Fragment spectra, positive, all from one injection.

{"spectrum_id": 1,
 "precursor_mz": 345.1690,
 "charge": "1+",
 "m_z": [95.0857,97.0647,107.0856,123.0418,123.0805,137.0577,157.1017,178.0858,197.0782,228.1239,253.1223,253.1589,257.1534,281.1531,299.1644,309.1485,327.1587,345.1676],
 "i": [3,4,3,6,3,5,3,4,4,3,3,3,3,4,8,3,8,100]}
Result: Precursor loses H2O to 327.1587, 2 H2O to 309.1485, CH2O2 to 299.1644, CH2O2 + H2O to 281.1531. By mass alone: 157.1017 C12H13+, 107.0856 C8H11+, 97.0647 C6H9O+, 95.0857 C7H11+. No confident formula. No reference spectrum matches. tR 7.0 min.

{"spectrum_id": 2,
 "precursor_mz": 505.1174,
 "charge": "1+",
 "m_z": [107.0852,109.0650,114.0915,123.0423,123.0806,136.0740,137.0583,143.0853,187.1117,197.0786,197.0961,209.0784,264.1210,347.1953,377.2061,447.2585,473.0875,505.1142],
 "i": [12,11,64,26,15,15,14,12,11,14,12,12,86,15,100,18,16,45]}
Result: By mass alone: 143.0853 C11H11+, 114.0915 C6H12NO+, 109.0650 C7H9O+, 107.0852 C8H11+. No confident formula. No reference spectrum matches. tR 6.8 min.

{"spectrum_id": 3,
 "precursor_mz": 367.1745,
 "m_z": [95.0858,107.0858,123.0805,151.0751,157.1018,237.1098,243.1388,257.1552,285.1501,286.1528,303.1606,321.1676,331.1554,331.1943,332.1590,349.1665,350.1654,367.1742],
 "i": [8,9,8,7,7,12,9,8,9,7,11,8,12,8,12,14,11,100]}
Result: Tentative composition C19H27O7+. tR 6.8 min.

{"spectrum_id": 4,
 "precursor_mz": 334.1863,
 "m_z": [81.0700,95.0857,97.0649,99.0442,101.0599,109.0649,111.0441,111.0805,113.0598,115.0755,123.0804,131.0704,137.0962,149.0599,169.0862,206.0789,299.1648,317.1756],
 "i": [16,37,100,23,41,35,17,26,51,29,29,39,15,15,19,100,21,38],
 "ion": ["C6H9+","C7H11+","C6H9O+","C5H7O2+","C5H9O2+","C7H9O+","C6H7O2+","C7H11O+","C6H9O2+","C6H11O2+","","C6H11O3+","C9H13O+","C9H9O2+","C9H13O3+","","",""]}
Result: C15H28NO7+; most likely C15H24O7 as [M+NH4]+. No structure assigned. A better scan would help confirm this. tR 7.1 min.

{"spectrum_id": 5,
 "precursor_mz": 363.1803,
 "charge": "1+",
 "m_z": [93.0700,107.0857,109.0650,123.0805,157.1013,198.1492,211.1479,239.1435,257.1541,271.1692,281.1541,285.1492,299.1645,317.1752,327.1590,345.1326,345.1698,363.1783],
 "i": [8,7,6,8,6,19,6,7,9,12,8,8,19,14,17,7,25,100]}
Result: Precursor loses H2O to 345.1698, 2 H2O to 327.1590, CH2O2 to 317.1752, CH2O2 + H2O to 299.1645. By mass alone: 157.1013 C12H13+, 109.0650 C7H9O+, 107.0857 C8H11+, 93.0700 C7H9+. No confident formula. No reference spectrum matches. tR 6.9 min.

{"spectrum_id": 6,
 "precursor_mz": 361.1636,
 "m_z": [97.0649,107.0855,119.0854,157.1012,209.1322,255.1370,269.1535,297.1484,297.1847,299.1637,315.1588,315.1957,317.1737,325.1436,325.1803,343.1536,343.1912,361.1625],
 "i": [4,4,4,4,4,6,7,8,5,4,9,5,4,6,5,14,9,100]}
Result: Precursor loses H2O to 343.1536, 2 H2O to 325.1436, CH2O2 to 315.1588, CH2O2 + H2O to 297.1484. By mass alone: 157.1012 C12H13+, 119.0854 C9H11+, 107.0855 C8H11+, 97.0649 C6H9O+. No confident formula. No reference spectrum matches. tR 7.2 min.

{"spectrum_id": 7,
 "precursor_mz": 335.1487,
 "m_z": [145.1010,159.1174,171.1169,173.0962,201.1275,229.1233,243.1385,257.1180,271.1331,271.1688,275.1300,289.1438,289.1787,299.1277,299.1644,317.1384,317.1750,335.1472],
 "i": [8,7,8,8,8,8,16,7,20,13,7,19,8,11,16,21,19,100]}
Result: Precursor loses H2O to 317.1384, 2 H2O to 299.1277, CH2O2 to 289.1438, CH2O2 + H2O to 271.1331. Formula candidates: C18H23O6+, score 0.89. If right, neutral C18H22O6, [M+H]+. Assuming C18H23O6+: fragments: 317.1384 C18H21O5+, 299.1277 C18H19O4+, 289.1438 C17H21O4+, 271.1331 C17H19O3+, 257.1180 C16H17O3+, 243.1385 C16H19O2+, 229.1233 C15H17O2+, 201.1275 C14H17O+, 173.0962 C12H13O+, 171.1169 C13H15+, 159.1174 C12H15+, 145.1010 C11H13+. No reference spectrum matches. tR 6.5 min.

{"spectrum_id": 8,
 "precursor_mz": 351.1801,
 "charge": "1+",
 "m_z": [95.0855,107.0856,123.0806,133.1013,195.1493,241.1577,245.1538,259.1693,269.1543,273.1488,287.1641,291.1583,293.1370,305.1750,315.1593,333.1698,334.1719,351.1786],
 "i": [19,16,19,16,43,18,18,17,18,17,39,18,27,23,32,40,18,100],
 "ion": ["C7H11+","C8H11+","","C10H13+","","","C16H21O2+","C17H23O2+ (loss of C2H4O4)","C18H21O2+ (loss of CH6O4)","C17H21O3+ (loss of C2H6O3)","C18H23O3+ (loss of CH2O2 + H2O)","","","C18H25O4+ (loss of CH2O2)","C19H23O4+ (loss of 2 H2O)","C19H25O5+ (loss of H2O)","","precursor"]}
Result: C19H27O6+; most likely C19H26O6 as [M+H]+. No structure assigned. tR 7.0 min.

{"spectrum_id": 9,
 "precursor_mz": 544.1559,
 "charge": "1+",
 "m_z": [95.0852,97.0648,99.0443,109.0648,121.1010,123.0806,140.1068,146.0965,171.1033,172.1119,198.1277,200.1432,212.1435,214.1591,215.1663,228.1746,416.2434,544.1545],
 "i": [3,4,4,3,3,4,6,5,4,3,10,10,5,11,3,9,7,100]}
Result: By mass alone: 172.1119 C12H14N+, 146.0965 C10H12N+, 140.1068 C8H14NO+, 121.1010 C9H13+, 109.0648 C7H9O+, 99.0443 C5H7O2+, 97.0648 C6H9O+. No confident formula. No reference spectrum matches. tR 6.7 min.

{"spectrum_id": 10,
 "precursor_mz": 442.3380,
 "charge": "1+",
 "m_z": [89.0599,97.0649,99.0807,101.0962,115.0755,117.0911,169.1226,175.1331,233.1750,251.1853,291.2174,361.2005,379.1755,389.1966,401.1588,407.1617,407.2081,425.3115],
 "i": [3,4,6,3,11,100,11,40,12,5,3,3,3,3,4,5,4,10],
 "ion": ["","","C6H11O+","","C6H11O2+","C6H13O2+","C10H17O2+","C9H19O3+","C12H25O4+","C12H27O5+","","","","","","","","C21H45O8+ (loss of NH3)"]}
Result: [M+NH4]+ of C21H44O8, probably PPG (7), CC(O)COC(C)COC(C)COC(C)COC(C)COC(C)COC(C)CO. Likely class: Organooxygen compounds. tR 7.1 min.
Candidates for C21H44O8 [M+NH4]+, with the chance of each: PPG (7), CC(O)COC(C)COC(C)COC(C)COC(C)COC(C)COC(C)CO (73%); CC(O)COCC(C)OCC(C)OCC(C)OCC(C)OCC(C)OCC(C)O (4%); not listed (23%)

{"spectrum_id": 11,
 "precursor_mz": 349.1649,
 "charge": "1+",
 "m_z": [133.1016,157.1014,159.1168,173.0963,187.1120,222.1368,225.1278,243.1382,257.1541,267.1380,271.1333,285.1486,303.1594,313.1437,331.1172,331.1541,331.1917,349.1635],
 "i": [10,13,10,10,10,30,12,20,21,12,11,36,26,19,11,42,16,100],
 "ion": ["C10H13+","C12H13+","C12H15+","C12H13O+","C13H15O+","","C16H17O+","C16H19O2+","C17H21O2+ (loss of C2H4O4)","C18H19O2+ (loss of CH6O4)","C17H19O3+ (loss of C2H6O3)","C18H21O3+ (loss of CH2O2 + H2O)","C18H23O4+ (loss of CH2O2)","C19H21O4+ (loss of 2 H2O)","","C19H23O5+ (loss of H2O)","","precursor"]}
Result: C19H25O6+; most likely C19H24O6 as [M+H]+. No structure assigned. tR 6.4 min.

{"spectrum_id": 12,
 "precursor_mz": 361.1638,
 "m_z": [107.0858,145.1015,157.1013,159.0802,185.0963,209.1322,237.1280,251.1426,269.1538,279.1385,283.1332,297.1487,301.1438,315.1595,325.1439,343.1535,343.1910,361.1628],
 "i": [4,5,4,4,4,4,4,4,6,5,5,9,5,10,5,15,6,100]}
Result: Precursor loses H2O to 343.1535, 2 H2O to 325.1439, C2H4O2 to 301.1438, CH2O2 + H2O to 297.1487. By mass alone: 159.0802 C11H11O+, 157.1013 C12H13+, 145.1015 C11H13+, 107.0858 C8H11+. No confident formula. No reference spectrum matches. tR 7.0 min.

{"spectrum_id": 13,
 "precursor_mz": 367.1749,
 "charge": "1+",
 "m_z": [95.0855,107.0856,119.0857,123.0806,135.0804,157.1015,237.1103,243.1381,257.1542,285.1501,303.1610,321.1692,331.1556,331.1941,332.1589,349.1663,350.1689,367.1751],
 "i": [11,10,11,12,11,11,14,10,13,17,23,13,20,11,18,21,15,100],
 "ion": ["C7H11+","C8H11+","C9H11+","","C9H11O+","C12H13+","","C16H19O2+","C17H21O2+","","","C18H25O5+ (loss of CH2O2)","","","","","","precursor"]}
Result: C19H27O7+; most likely C19H26O7 as [M+H]+. No structure assigned. tR 6.6 min.

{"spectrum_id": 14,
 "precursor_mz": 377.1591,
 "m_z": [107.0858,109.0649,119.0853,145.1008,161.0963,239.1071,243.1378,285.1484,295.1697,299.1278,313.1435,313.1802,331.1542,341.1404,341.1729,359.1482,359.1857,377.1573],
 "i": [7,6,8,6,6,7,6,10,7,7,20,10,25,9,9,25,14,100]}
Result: Precursor loses H2O to 359.1482, CH2O2 to 331.1542, CH2O2 + H2O to 313.1435. By mass alone: 119.0853 C9H11+, 109.0649 C7H9O+, 107.0858 C8H11+. No confident formula. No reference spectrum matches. tR 6.4 min.

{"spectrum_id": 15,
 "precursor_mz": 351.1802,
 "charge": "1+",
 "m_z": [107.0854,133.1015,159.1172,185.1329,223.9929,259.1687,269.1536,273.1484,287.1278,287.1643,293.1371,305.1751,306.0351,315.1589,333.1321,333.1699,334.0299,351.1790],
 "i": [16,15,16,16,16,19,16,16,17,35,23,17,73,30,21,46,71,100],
 "ion": ["C8H11+","C10H13+","C12H15+","C14H17+","","C17H23O2+ (loss of C2H4O4)","C18H21O2+ (loss of CH6O4)","C17H21O3+ (loss of C2H6O3)","C17H19O4+ (loss of C2H8O2)","C18H23O3+ (loss of CH2O2 + H2O)","","C18H25O4+ (loss of CH2O2)","","C19H23O4+ (loss of 2 H2O)","","C19H25O5+ (loss of H2O)","","precursor"]}
Result: Tentative composition C19H27O6+. tR 6.6 min.
Candidates for C19H26O6 [M+H]+, with the chance of each: eurycomalide A, CC1CC(O)C(O)C2(C)C1=CC(=O)C1(C)C3C(=O)OC(C3C)C(O)C21 (13%); not listed (87%)

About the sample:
Source given for the study: environmental samples
Instrument: Q Exactive
Study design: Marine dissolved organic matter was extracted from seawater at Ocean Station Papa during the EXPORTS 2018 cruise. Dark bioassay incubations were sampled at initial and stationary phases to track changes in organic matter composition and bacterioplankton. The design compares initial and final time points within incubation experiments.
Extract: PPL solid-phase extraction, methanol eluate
Setting: dark incubation experiment
Material: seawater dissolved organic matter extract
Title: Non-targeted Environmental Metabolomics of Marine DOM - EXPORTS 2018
